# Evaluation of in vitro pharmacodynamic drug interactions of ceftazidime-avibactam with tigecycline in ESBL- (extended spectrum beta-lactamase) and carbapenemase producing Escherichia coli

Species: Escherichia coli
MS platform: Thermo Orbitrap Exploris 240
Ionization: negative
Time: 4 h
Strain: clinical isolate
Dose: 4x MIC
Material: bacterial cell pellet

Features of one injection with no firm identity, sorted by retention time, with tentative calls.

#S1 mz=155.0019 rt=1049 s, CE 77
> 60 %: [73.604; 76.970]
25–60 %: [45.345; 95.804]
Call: Tentative composition C3H7O5S-. A better scan would help confirm this.

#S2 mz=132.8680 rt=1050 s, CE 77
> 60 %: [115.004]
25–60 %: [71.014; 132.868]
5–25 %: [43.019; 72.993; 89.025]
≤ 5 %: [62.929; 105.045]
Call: Unknown. The spectrum may be mixed.

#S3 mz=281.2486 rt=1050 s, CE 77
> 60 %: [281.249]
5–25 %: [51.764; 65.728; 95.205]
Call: Composition C18H33O2-; not identified further. A better scan would help confirm this.

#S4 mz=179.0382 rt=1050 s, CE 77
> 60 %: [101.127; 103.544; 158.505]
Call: Tentative composition C6H11O4S-. A better scan would help confirm this. Some main peaks are unassigned, so the spectrum may be mixed.

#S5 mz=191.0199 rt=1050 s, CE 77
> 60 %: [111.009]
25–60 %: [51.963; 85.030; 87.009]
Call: [M-H]- of C6H8O7; a weak lead is Citric acid, O=C(O)CC(O)(CC(=O)O)C(=O)O or something close to it.
Structure candidates for C6H8O7 [M-H]-, most likely first: 0.48 Citric acid, O=C(O)CC(O)(CC(=O)O)C(=O)O | 0.11 2-(dioxiran-3-ylmethyl)-2-hydroxybutanedioic acid, O=C(O)CC(O)(CC1OO1)C(=O)O | 0.41 not listed
Annotated peaks: 85.030 C4H5O2- | 87.009 C3H3O3- | 111.009 C5H3O3-

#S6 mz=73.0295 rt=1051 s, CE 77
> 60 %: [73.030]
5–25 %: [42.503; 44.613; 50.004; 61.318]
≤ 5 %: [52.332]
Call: Tentative composition C3H5O2-. A better scan would help confirm this.

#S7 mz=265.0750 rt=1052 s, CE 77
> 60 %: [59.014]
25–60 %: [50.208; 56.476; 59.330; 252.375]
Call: Composition C10H17O6S-; not identified further. A better scan would help confirm this. Some main peaks are unassigned, so the spectrum may be mixed.

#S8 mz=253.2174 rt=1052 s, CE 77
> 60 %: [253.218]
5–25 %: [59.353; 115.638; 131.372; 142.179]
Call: Composition C16H29O2-; not identified further. A better scan would help confirm this.

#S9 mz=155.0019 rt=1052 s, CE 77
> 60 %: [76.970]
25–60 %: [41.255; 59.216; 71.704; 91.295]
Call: Composition C3H7O5S-; not identified further. A better scan would help confirm this.

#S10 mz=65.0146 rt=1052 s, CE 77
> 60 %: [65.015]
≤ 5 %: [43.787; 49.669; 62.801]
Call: Tentative composition C3HN2-. A better scan would help confirm this.

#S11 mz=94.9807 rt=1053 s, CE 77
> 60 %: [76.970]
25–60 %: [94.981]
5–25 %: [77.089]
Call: Composition CH3O3S-; not identified further. A better scan would help confirm this.
Structure candidates for CH4O3S [M-H]-, most likely first: 0.07 C=S(=O)(O)O | 0.04 Methanesulfonic acid, CS(=O)(=O)O | 0.89 not listed
Annotated peaks: 76.970 CHO2S- | 94.981 precursor

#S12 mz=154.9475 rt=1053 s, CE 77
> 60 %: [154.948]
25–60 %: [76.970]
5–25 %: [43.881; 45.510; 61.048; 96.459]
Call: Composition C2H3O4S2-; not identified further. A better scan would help confirm this. The spectrum may be mixed.

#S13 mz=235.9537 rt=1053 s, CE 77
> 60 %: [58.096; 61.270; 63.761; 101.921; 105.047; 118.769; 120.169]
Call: Reads as inorganic or metal-containing ion. A better scan would help confirm this.

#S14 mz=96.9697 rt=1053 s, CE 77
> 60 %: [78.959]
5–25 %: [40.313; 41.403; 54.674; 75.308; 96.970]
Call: Tentative composition CH2ClO3-. A better scan would help confirm this.
Structure candidates for CH3ClO3 [M-H]-, most likely first: 0.22 chloromethanetriol, OC(O)(O)Cl | 0.78 not listed
Annotated peaks: 78.959 CClO2- | 96.970 precursor

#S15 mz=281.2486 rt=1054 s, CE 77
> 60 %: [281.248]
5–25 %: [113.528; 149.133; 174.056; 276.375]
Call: Composition C18H33O2-; not identified further. A better scan would help confirm this.
